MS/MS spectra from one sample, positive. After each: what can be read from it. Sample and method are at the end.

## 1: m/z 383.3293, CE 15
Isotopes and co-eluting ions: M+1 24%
strong (>30%): 383.3291 [precursor]
weak (<5%): 79.0545 [C6H7+] 81.0697 [C6H9+] 93.0701 [C7H9+] 95.0854 [C7H11+] 107.0493 [C7H7O+] 107.0848 [C8H11+] 119.0852 [C9H11+] 135.1165 [C10H15+] 143.0846 [C11H11+] 145.1008 [C11H13+] 157.1012 [C12H13+] 159.1169 [C12H15+] 365.3182 [C27H41+ (H2O lost)]
Call: Tentatively alfacalcidol, C=C1C(=CC=C2CCCC3(C)C2CCC3C(C)CCCC(C)C)CC(O)CC1O or a related isomer (C27H44O2, [M+H-H2O]+). Likely class: Steroids and steroid derivatives. Estimated probability 0.51. It comes off at 14.0 min.
Chance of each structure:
alfacalcidol, C=C1C(=CC=C2CCCC3(C)C2CCC3C(C)CCCC(C)C)CC(O)CC1O as [M+H-H2O]+: 39%
3,5-cholestadien-7-one, CC(C)CCCC(C)C1CCC2C3C(=O)C=C4C=CCCC4(C)C3CCC12C as [M+H]+: 15%
CC(C)CCCC(C)C1CCC2C3=CC=C4CC(=O)CCC4(C)C3CCC21C as [M+H]+: 13%
C=C1CCC(O)(O)CC1=CC=C1CCCC2(C)C1CCC2C(C)CCCC(C)C as [M+H-H2O]+: 5%
something else: 28%

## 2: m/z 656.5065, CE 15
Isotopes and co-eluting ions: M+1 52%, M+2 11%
strong (>30%): 383.2411 [C21H35O6+] 467.3706 [C28H51O5+] 468.3745
medium (5-30%): 109.0998 [C8H13+] 384.2463 469.3778 656.5061 [precursor]
weak (<5%): 67.0543 81.0697 109.1040 119.0860 155.1052 383.3339 385.2473
Call: Ion formula probably C37H70NO8+. It comes off at 14.3 min.

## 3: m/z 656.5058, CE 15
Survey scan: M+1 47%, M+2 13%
strong (>30%): 383.2420 [C21H35O6+] 467.3710 [C28H51O5+] 468.3741
medium (5-30%): 109.1005 [C8H13+] 155.1058 [C9H15O2+] 384.2457 656.5068 [precursor]
weak (<5%): 67.0542 81.0696 95.0859 110.1043 227.2040 383.3283 469.3726
Call: Ion formula probably C37H70NO8+. It comes off at 14.1 min.

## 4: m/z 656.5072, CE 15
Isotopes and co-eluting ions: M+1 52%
strong (>30%): 383.2404 [C21H35O6+] 467.3701 [C28H51O5+]
medium (5-30%): 109.1011 [C8H13+] 384.2462 468.3753 469.3800 656.4985 656.5155
weak (<5%): 67.0554 [C5H7+] 91.0532 95.0834 110.1047 313.2710 [C19H37O3+] 385.2428
Call: Ion formula probably C37H70NO8+. It comes off at 14.0 min.

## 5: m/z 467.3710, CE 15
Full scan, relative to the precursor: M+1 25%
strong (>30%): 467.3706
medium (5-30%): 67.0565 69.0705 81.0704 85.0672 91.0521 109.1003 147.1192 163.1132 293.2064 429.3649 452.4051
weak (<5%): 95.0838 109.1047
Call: Small ions: 81.0704 C6H9+, 69.0705 C5H9+. It comes off at 14.0 min.

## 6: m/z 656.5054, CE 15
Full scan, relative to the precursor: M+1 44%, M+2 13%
strong (>30%): 383.2404 [C21H35O6+] 467.3713 [C28H51O5+]
medium (5-30%): 109.1011 [C8H13+] 155.1058 [C9H15O2+] 384.2444 468.3732 656.5020 [precursor]
weak (<5%): 81.0697 193.1230 383.3273 385.2480 469.3738
Call: Ion formula probably C37H70NO8+. It comes off at 14.3 min.

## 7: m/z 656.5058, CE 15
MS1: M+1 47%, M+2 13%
strong (>30%): 383.2411 [C21H35O6+] 467.3709 [C28H51O5+] 468.3749
medium (5-30%): 67.0542 [C5H7+] 109.1013 [C8H13+] 155.1063 [C9H15O2+] 384.2457 469.3770 656.5056 [precursor]
weak (<5%): 121.0634 227.1991 313.2743
Call: Ion formula probably C37H70NO8+. It comes off at 14.1 min.

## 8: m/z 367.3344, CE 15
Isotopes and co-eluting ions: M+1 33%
strong (>30%): 145.0999 [C11H13+] 159.1155 [C12H15+] 367.3322 [precursor]
medium (5-30%): 79.0535 [C6H7+] 105.0698 [C8H9+] 107.0839 [C8H11+] 117.0701 [C9H9+] 119.0868 [C9H11+] 133.1026 144.0928 161.1308 [C12H17+] 173.1304 [C13H17+] 213.1647 [C16H21+] 257.2271 [C19H29+]
Call: Ion formula probably C27H43+. Estimated probability 0.88. It comes off at 14.0 min.

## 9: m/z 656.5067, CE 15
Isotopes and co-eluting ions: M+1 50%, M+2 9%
strong (>30%): 383.2418 [C21H35O6+] 467.3702 [C28H51O5+] 468.3742
medium (5-30%): 109.1005 [C8H13+] 155.1066 [C9H15O2+] 313.2757 384.2448 656.5091 [precursor]
weak (<5%): 67.0551 [C5H7+] 95.0845 [C7H11+] 109.1041 385.2487 469.3709 469.3852
Call: Ion formula probably C37H70NO8+. It comes off at 14.1 min.

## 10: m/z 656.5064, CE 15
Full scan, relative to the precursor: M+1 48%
strong (>30%): 383.2411 [C21H35O6+] 467.3714 [C28H51O5+] 468.3734
medium (5-30%): 109.1010 [C8H13+] 155.1054 [C9H15O2+] 384.2434 656.5023 [precursor]
weak (<5%): 67.0538 95.0854 227.1982 313.2729 383.3297 403.2478 469.3816
Call: Ion formula probably C37H70NO8+. It comes off at 14.2 min.

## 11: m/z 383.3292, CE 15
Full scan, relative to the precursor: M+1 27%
strong (>30%): 383.3289 [precursor]
weak (<5%): 79.0547 [C6H7+] 81.0700 [C6H9+] 95.0852 [C7H11+] 105.0695 [C8H9+] 107.0483 [C7H7O+] 107.0856 [C8H11+] 109.1010 [C8H13+] 121.1024 [C9H13+] 133.1014 [C10H13+] 142.0759 145.1009 [C11H13+] 157.1006 [C12H13+] 159.1169 [C12H15+]
Call: Tentatively alfacalcidol, C=C1C(=CC=C2CCCC3(C)C2CCC3C(C)CCCC(C)C)CC(O)CC1O or a related isomer (C27H44O2, [M+H-H2O]+). Estimated probability 0.51. It comes off at 14.1 min.
Chance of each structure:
alfacalcidol, C=C1C(=CC=C2CCCC3(C)C2CCC3C(C)CCCC(C)C)CC(O)CC1O as [M+H-H2O]+: 39%
3,5-cholestadien-7-one, CC(C)CCCC(C)C1CCC2C3C(=O)C=C4C=CCCC4(C)C3CCC12C as [M+H]+: 10%
C=C1CC(O)C(O)CC1=CC=C1CCCC2(C)C1CCC2C(C)CCCC(C)C as [M+H-H2O]+: 5%
C=C1CCC(O)(O)CC1=CC=C1CCCC2(C)C1CCC2C(C)CCCC(C)C as [M+H-H2O]+: 4%
C=C1C=CC(O)CC1=CC=C1CCCC2(C)C1CCC2C(C)CCCC(C)C as [M+H]+ (in silico): 4%
something else: 38%

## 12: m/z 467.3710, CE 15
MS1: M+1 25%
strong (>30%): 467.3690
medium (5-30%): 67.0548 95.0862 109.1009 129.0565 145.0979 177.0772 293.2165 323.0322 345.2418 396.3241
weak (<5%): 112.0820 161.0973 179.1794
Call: Small ions: 95.0862 C7H11+, 67.0548 C5H7+. It comes off at 14.0 min.

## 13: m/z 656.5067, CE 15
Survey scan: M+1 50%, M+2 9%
strong (>30%): 383.2405 [C21H35O6+] 384.2456 467.3697 [C28H51O5+] 468.3749
medium (5-30%): 67.0542 [C5H7+] 95.0856 [C7H11+] 109.1012 [C8H13+] 155.1051 [C9H15O2+] 469.3787 656.5025 [precursor]
weak (<5%): 197.0847 314.2727 319.2259 [C20H31O3+] 385.2441
Call: Ion formula probably C37H70NO8+. It comes off at 14.1 min.

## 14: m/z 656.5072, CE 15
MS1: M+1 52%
strong (>30%): 383.2410 [C21H35O6+] 467.3715 [C28H51O5+]
medium (5-30%): 67.0547 [C5H7+] 109.1009 [C8H13+] 383.3238 384.2434 468.3744 656.5080 [precursor]
weak (<5%): 155.1084 193.1213 227.1998 [C14H27O2+] 313.2682 403.2536 469.3762
Call: Ion formula probably C37H70NO8+. It comes off at 14.0 min.

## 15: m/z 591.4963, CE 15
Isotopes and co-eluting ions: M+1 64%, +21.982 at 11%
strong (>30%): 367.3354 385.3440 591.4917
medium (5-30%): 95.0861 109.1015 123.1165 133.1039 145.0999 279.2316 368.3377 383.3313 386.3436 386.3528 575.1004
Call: Ion formula probably C37H67O5+. It comes off at 14.1 min.

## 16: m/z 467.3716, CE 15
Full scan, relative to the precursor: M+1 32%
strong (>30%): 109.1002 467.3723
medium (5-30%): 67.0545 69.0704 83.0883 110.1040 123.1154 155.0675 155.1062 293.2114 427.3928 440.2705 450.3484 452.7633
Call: Small ions: 69.0704 C5H9+, 67.0545 C5H7+. Ranked ion formulas (unconfirmed): C29H47N4O+, score 0.48. It comes off at 13.9 min.

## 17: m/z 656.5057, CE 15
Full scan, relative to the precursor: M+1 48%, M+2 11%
strong (>30%): 383.2409 [C21H35O6+] 467.3705 [C28H51O5+] 468.3750
medium (5-30%): 67.0543 [C5H7+] 109.1018 [C8H13+] 155.1058 [C9H15O2+] 384.2443 469.3794 656.5084 [precursor]
weak (<5%): 81.0697 193.1218 383.3340 385.2459 639.4929
Call: Ion formula probably C37H70NO8+. It comes off at 14.2 min.

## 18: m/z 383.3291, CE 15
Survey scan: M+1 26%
strong (>30%): 383.3291 [precursor]
weak (<5%): 79.0547 [C6H7+] 81.0700 [C6H9+] 91.0543 [C7H7+] 95.0856 [C7H11+] 107.0489 [C7H7O+] 107.0853 [C8H11+] 109.1006 [C8H13+] 133.1010 [C10H13+] 135.1168 [C10H15+] 142.0778 143.0858 [C11H11+] 159.1163 [C12H15+] 365.3179 [C27H41+ (H2O lost)]
Call: Ion formula probably C27H43O+. Likely class: Steroids and steroid derivatives. Estimated probability 0.85. It comes off at 14.2 min.
Chance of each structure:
7alpha,25-dihydroxycholesterol, CC(CCCC(C)(C)O)C1CCC2C3C(O)C=C4CC(O)CCC4(C)C3CCC12C as [M+H-2H2O]+: 8%
alfacalcidol, C=C1C(=CC=C2CCCC3(C)C2CCC3C(C)CCCC(C)C)CC(O)CC1O as [M+H-H2O]+: 6%
CC(C)CCCC(C)C1CCC2C3=CC=C4CC(O)C=CC4(C)C3CCC21C as [M+H]+: 4%
something else: 82%

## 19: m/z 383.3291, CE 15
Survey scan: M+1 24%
strong (>30%): 383.3297 [precursor]
medium (5-30%): 81.0701 [C6H9+]
weak (<5%): 93.0693 [C7H9+] 95.0861 [C7H11+] 105.0708 [C8H9+] 107.0855 [C8H11+] 109.1004 [C8H13+] 119.0859 [C9H11+] 135.1169 [C10H15+] 143.0858 [C11H11+] 145.1004 [C11H13+] 157.1009 [C12H13+] 159.1160 [C12H15+] 183.1167 [C14H15+]
Call: Composition C27H43O+; not identified further. This scan alone may not settle the call. Estimated probability 0.96. It comes off at 14.0 min.

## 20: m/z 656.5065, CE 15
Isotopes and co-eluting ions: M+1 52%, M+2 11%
strong (>30%): 383.2410 [C21H35O6+] 467.3703 [C28H51O5+] 468.3744
medium (5-30%): 67.0544 [C5H7+] 109.1008 [C8H13+] 155.1067 [C9H15O2+] 383.3292 384.2447 656.5050 [precursor]
weak (<5%): 81.0686 119.0847 137.0957 385.2439 469.3786
Call: Ion formula probably C37H70NO8+. It comes off at 14.2 min.

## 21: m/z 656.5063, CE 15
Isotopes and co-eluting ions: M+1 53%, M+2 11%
strong (>30%): 383.2415 [C21H35O6+] 467.3714 [C28H51O5+] 468.3730
medium (5-30%): 67.0542 [C5H7+] 109.1012 [C8H13+] 155.1058 [C9H15O2+] 384.2453 469.3755 656.5081 [precursor]
weak (<5%): 81.0698 [C6H9+] 119.0828 193.1198 227.2007 385.2462
Call: Ion formula probably C37H70NO8+. It comes off at 14.1 min.

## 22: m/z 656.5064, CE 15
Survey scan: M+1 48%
strong (>30%): 383.2398 [C21H35O6+] 467.3705 [C28H51O5+]
medium (5-30%): 67.0538 [C5H7+] 109.1004 [C8H13+] 155.1064 [C9H15O2+] 384.2458 468.3743 469.3785 656.4988 656.5142 [precursor]
weak (<5%): 81.0689 95.0843 137.0985 385.2460
Call: Ion formula probably C37H70NO8+. It comes off at 14.2 min.

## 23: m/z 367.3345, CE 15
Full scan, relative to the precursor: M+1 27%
strong (>30%): 105.0692 [C8H9+] 145.1009 [C11H13+] 159.1163 [C12H15+] 367.3341 [precursor]
medium (5-30%): 91.0548 [C7H7+] 119.0846 [C9H11+] 131.0859 [C10H11+] 135.1161 [C10H15+] 147.1160 [C11H15+] 175.1483 [C13H19+] 185.1335 [C14H17+] 187.1503 199.1501 255.2109 [C19H27+]
Call: Ion formula probably C27H43+. Likely class: Steroids and steroid derivatives. Possibly formed in the source. Estimated probability 0.79. It comes off at 14.1 min.

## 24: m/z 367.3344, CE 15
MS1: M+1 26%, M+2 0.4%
strong (>30%): 91.0543 [C7H7+] 105.0703 [C8H9+] 107.0859 [C8H11+] 117.0696 [C9H9+] 131.0848 [C10H11+] 133.1011 [C10H13+] 145.0995 [C11H13+] 147.1158 [C11H15+] 159.1170 [C12H15+] 367.3376 [precursor]
medium (5-30%): 121.1010 [C9H13+] 135.1167 [C10H15+] 143.0820 215.1811 [C16H23+]
Call: Ion formula probably C27H43+. Estimated probability 0.59. It comes off at 14.0 min.

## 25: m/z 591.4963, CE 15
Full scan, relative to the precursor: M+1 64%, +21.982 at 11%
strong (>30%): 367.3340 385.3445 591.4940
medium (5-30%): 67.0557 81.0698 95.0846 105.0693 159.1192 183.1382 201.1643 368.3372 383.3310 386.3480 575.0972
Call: Ion formula probably C37H67O5+. It comes off at 14.1 min.

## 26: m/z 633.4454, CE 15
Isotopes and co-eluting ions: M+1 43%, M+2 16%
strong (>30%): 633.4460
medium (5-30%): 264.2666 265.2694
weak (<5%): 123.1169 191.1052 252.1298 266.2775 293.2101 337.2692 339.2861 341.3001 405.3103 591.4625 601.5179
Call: Small ions: 123.1169 C9H15+. It comes off at 14.2 min.

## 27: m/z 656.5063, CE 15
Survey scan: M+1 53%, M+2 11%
strong (>30%): 383.2416 [C21H35O6+] 467.3707 [C28H51O5+] 468.3769
medium (5-30%): 109.1005 [C8H13+] 155.1072 [C9H15O2+] 384.2437 469.3779 656.4996 [precursor] 656.5129 [precursor]
weak (<5%): 67.0543 [C5H7+] 110.1038 145.0633 227.1995 [C14H27O2+] 313.2726
Call: Ion formula probably C37H70NO8+. It comes off at 14.0 min.

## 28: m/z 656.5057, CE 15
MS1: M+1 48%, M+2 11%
strong (>30%): 383.2415 [C21H35O6+] 467.3722 [C28H51O5+]
medium (5-30%): 67.0541 [C5H7+] 109.1008 [C8H13+] 384.2453 468.3740 656.5070 [precursor]
weak (<5%): 119.0847 155.1050 [C9H15O2+] 385.2461 469.3724
Call: Ion formula probably C37H70NO8+. It comes off at 14.1 min.

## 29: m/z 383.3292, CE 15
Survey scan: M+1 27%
strong (>30%): 383.3291 [precursor]
weak (<5%): 79.0546 [C6H7+] 81.0698 [C6H9+] 91.0546 [C7H7+] 95.0860 [C7H11+] 105.0701 [C8H9+] 107.0484 [C7H7O+] 107.0860 [C8H11+] 131.0856 [C10H11+] 135.1169 [C10H15+] 143.0844 [C11H11+] 145.1010 [C11H13+] 157.1004 [C12H13+] 365.3170 [C27H41+ (H2O lost)]
Call: Ion formula probably C27H43O+. Estimated probability 0.86. It comes off at 14.1 min.
Chance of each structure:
alfacalcidol, C=C1C(=CC=C2CCCC3(C)C2CCC3C(C)CCCC(C)C)CC(O)CC1O as [M+H-H2O]+: 9%
7alpha,25-dihydroxycholesterol, CC(CCCC(C)(C)O)C1CCC2C3C(O)C=C4CC(O)CCC4(C)C3CCC12C as [M+H-2H2O]+: 3%
CC(C)CCCC(C)C1CCC2C3=CC=C4CC(O)C=CC4(C)C3CCC21C as [M+H]+: 3%
something else: 85%

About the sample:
MS platform: Waters SYNAPT G2-S
